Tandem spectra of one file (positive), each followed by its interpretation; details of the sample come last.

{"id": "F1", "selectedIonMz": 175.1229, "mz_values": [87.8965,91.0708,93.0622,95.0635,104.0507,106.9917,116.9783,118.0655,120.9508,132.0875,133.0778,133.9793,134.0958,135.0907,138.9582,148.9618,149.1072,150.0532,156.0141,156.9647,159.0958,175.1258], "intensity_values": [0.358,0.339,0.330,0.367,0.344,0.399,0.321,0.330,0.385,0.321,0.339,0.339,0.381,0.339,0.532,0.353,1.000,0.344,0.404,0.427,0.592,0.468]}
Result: Best ion formula, uncertain: C11H15N2+. Much of the strong signal is not assigned to this ion. Eluted at 0.8 min.

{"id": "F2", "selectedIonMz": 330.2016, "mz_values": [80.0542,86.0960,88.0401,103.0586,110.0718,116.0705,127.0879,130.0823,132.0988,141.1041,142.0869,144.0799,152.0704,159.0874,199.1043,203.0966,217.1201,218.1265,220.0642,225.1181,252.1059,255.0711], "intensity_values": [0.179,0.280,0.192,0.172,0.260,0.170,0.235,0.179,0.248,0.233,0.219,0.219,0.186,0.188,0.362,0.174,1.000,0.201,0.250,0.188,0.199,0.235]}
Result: Low-mass fragments fit 152.0704 C8H10NO2+, 142.0869 C7H12NO2+, 116.0705 C5H10NO2+, 110.0718 C5H8N3+. Eluted at 1.0 min.

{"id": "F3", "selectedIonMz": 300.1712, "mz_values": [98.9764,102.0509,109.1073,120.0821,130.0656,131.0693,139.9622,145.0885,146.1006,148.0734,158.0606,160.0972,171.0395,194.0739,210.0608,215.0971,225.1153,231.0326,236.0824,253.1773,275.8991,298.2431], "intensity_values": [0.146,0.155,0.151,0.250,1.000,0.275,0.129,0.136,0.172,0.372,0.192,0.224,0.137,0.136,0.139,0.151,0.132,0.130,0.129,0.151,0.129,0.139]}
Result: Best ion formula, uncertain: C17H22N3O2+. This scan alone may not settle the call. Much of the strong signal is not assigned to this ion. Eluted at 3.8 min.

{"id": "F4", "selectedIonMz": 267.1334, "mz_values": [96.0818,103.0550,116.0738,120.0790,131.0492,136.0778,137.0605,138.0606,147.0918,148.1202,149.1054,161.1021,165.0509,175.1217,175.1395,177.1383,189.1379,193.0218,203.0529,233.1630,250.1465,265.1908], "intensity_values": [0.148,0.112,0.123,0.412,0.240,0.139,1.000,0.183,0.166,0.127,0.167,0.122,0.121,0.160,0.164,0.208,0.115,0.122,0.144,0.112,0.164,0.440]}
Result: Low-mass fragments fit 147.0918 C9H11N2+, 137.0605 C8H9O2+, 103.0550 C8H7+. Eluted at 1.0 min.

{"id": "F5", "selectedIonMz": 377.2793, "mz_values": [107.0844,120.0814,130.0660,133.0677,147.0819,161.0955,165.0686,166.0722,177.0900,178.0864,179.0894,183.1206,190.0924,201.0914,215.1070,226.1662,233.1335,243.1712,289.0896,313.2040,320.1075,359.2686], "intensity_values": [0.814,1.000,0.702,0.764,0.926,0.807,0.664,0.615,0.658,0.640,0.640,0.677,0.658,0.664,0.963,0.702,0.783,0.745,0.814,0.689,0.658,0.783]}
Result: Best ion formula, uncertain: C22H37N2O3+. This ion alone may not settle the call. Eluted at 3.8 min.

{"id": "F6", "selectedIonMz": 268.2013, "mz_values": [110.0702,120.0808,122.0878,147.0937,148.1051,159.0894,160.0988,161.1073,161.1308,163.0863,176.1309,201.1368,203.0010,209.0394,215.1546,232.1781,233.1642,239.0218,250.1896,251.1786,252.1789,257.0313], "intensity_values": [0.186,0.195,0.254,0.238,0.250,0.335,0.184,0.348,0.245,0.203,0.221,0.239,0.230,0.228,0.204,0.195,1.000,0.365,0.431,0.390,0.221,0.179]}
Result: Neutral losses: H2O + NH3 to 233.1642. Low-mass fragments fit 120.0808 C8H10N+. Eluted at 1.2 min.

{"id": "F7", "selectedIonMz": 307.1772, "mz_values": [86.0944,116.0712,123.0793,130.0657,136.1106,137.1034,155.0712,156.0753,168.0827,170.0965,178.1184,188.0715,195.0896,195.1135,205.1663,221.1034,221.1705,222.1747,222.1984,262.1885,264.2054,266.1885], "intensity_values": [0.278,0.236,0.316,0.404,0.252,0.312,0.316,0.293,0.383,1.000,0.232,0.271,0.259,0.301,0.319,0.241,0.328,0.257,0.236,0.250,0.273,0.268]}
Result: Low-mass fragments fit 170.0965 C12H12N+, 130.0657 C9H8N+, 116.0712 C5H10NO2+. Eluted at 2.3 min.

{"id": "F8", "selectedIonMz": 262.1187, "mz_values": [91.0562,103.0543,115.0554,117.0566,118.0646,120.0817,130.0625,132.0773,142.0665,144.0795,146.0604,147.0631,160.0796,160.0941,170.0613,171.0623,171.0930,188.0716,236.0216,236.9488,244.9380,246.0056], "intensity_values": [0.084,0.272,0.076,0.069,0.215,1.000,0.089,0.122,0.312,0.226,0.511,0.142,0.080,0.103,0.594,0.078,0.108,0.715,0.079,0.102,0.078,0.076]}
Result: Low-mass fragments fit 103.0543 C8H7+. Eluted at 1.5 min.

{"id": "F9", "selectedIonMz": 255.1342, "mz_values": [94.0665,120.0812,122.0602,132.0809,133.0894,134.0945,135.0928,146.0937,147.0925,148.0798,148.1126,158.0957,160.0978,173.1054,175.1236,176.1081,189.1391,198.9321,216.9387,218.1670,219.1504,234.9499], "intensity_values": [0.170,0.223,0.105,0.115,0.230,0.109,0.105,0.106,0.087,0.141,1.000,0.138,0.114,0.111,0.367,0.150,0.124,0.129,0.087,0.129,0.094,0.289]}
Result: Ion C12H19N2O4+, likely [M+H]+ of C12H18N2O4; structure open. Confidence 0.85. Eluted at 0.7 min.
Fragment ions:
176.1081 = C11H14NO+ loss of CH5NO3
175.1236 = C11H15N2+ loss of CH4O4
160.0978 = C7H14NO3+ loss of C5H5NO
148.1126 = C10H14N+
147.0925 = C9H11N2+
135.0928 = C8H11N2+
133.0894 = C9H11N+•
132.0809 = C9H10N+
122.0602 = C7H8NO+
120.0812 = C8H10N+
Chance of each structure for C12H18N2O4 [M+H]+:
pyrraline, NC(CCCCn1c(C=O)ccc1CO)C(=O)O: 0.30
other: 0.70

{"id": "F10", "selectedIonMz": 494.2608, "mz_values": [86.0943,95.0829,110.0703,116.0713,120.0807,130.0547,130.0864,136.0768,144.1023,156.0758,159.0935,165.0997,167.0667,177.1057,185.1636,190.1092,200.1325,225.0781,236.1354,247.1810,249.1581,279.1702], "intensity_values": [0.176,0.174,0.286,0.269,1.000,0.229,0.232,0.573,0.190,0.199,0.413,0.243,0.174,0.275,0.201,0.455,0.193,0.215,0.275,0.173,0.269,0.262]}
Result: Low-mass fragments fit 144.1023 C7H14NO2+, 130.0864 C6H12NO2+, 120.0807 C8H10N+, 116.0713 C5H10NO2+. Eluted at 3.3 min.

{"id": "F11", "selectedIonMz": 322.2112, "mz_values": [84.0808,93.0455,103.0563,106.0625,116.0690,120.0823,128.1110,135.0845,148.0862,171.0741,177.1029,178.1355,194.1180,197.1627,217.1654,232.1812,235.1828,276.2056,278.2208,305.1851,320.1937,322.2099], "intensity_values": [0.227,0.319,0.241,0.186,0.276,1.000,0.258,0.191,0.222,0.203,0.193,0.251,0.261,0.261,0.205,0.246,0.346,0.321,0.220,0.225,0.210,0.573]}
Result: Neutral losses: NH3 to 305.1851, CO2 to 278.2208, CH2O2 to 276.2056. Low-mass fragments fit 84.0808 C5H10N+. Eluted at 2.7 min.

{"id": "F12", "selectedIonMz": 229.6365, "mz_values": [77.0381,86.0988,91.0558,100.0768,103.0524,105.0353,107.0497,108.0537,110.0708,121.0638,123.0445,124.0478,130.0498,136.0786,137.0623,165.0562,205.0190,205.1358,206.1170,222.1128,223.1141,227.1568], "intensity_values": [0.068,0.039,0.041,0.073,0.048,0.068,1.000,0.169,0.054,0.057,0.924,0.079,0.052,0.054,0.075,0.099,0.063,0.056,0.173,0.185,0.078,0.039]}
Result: No annotation. Eluted at 2.9 min.

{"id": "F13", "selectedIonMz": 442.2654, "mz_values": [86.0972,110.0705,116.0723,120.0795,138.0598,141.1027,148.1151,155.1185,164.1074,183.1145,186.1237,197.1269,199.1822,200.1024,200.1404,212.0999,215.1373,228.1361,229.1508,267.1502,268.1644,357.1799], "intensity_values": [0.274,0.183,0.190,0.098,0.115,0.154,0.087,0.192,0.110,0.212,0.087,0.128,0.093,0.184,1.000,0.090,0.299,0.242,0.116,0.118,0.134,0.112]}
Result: Low-mass fragments fit 164.1074 C10H14NO+, 155.1185 C8H15N2O+, 141.1027 C7H13N2O+. Eluted at 2.9 min.

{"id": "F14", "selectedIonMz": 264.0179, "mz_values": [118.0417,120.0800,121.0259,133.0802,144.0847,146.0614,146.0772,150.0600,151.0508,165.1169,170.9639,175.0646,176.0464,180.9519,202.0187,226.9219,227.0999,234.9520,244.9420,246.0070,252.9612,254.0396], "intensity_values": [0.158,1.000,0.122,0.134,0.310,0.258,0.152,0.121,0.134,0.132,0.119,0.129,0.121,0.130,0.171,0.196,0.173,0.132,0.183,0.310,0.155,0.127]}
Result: Neutral losses: H2O to 246.0070. Eluted at 1.7 min.

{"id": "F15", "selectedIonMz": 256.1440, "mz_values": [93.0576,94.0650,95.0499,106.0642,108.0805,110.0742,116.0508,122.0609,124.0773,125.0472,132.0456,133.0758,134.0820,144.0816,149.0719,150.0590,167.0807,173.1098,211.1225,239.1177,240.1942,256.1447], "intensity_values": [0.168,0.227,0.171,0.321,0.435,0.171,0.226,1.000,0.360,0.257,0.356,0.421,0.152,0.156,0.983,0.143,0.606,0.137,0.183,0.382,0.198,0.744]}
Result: Ion C15H18N3O+, likely [M+H]+ of C15H17N3O; structure open. Confidence 0.80. Eluted at 3.0 min.
Fragment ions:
256.1447 = precursor
239.1177 = C15H15N2O+ loss of NH3
211.1225 = C14H15N2+ loss of CH3NO
149.0719 = C8H9N2O+
144.0816 = C10H10N+
133.0758 = C8H9N2+
132.0456 = C8H6NO+
122.0609 = C7H8NO+
108.0805 = C7H10N+
95.0499 = C6H7O+
94.0650 = C6H8N+
93.0576 = C6H7N+•
Chance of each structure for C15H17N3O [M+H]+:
Cc1ccccc1N=C(N)Nc1ccc(O)cc1C (in silico): 0.10
1-(5-hydroxy-2-methylphenyl)-2-(2-methylphenyl)guanidine, Cc1ccccc1N=C(N)Nc1cc(O)ccc1C (in silico): 0.07
Cc1ccccc1N=C(N)Nc1ccccc1CO (in silico): 0.03
other: 0.80

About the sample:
Sample origin: Mus musculus
Instrument: maXis
Method: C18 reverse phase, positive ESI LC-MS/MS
Treatment stage: Treatment
Treatment: 2FL in drinking water
Material: feces
Time: day of treatment: d2
Repository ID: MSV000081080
